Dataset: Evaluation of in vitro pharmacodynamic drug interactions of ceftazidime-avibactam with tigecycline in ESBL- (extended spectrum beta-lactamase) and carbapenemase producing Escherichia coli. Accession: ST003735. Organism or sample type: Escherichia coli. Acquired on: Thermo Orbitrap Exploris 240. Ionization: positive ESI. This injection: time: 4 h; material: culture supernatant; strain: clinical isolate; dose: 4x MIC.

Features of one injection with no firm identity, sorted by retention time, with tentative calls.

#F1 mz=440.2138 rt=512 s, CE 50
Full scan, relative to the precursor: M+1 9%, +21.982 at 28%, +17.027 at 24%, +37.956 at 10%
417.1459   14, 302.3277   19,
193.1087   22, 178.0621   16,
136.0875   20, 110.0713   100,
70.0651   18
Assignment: Best ion formula, uncertain: C19H30N5O7+. Another ion of the same compound would help confirm this. Estimated probability 0.77.
Peaks: 193.1087 C9H13N4O+; 178.0621 C10H10O3+•; 136.0875 C7H10N3+; 110.0713 C5H8N3+; 70.0651 C4H8N+

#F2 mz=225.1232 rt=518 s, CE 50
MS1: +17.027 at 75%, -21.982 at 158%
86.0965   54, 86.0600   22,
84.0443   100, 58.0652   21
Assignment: Likely formula C11H16N2O3 ([M+H]+, ion C11H17N2O3+). Estimated probability 0.85.
Peaks: 86.0965 C5H12N+; 86.0600 C4H8NO+; 84.0443 C4H6NO+; 58.0652 C3H8N+
Possible structures for C11H18N2O4 [M+H-H2O]+ (probability): Pyroglutamylleucine, CC(C)CC(NC(=O)C1CCC(=O)N1)C(=O)O, p=0.09; CCC(C)C1NC(=O)CNC(=O)C(C)OC1=O (in silico), p=0.04; none of these, p=0.87

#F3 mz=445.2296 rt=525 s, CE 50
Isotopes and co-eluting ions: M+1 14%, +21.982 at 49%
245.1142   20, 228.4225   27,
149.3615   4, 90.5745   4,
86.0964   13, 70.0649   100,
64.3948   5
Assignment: Likely formula C19H32N4O8 ([M+H]+, ion C19H33N4O8+). Estimated probability 0.99.
Peaks: 86.0964 C5H12N+; 70.0649 C4H8N+

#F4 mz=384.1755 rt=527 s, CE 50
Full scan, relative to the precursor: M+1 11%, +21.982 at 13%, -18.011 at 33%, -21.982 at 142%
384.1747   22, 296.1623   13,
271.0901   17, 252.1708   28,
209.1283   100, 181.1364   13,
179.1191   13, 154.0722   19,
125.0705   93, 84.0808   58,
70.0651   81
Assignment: Small ions: 125.0705 C6H9N2O+, 84.0808 C5H10N+, 70.0651 C4H8N+. Commonly read as 84.0808 (lysine or pipecolate immonium), 70.0651 (proline immonium), though other structures fit. No formula scored well. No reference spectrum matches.

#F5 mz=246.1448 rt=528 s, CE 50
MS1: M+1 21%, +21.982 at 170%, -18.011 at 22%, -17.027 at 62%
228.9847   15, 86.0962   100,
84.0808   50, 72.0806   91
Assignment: Best ion formula, uncertain: C10H20N3O4+. Class: Carboxylic acids and derivatives. Estimated probability 0.90.
Peaks: 86.0962 C5H12N+; 84.0808 C5H10N+; 72.0806 C4H10N+
Possible structures for C10H19N3O4 [M+H]+ (probability): Ala-Val-Gly, CC(N)C(=O)NC(C(=O)NCC(=O)O)C(C)C, p=0.15; none of these, p=0.85

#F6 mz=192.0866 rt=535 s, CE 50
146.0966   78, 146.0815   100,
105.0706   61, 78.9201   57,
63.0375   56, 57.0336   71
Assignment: Best ion formula, uncertain: C7H14NO5+. Some main peaks are unassigned, so the spectrum may be mixed.

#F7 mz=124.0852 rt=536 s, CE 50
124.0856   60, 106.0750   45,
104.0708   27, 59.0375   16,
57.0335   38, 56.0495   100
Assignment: Precursor loses H2O to 106.0750. Small ions: 56.0495 C3H6N+. No formula scored well. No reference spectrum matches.

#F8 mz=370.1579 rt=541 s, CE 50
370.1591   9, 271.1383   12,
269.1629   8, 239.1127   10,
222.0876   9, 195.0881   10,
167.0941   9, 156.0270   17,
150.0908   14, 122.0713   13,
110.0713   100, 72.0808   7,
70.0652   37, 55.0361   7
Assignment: Best ion formula, uncertain: C14H25N3NaO7+. Estimated probability 0.69. The spectrum may be mixed.
Peaks: 370.1591 precursor; 239.1127 C9H19O7+; 195.0881 C10H13NO3+•; 156.0270 C4H7NNaO4+; 150.0908 C9H12NO+; 122.0713 C6H8N3+; 110.0713 C5H8N3+; 72.0808 C4H10N+; 70.0652 C4H8N+
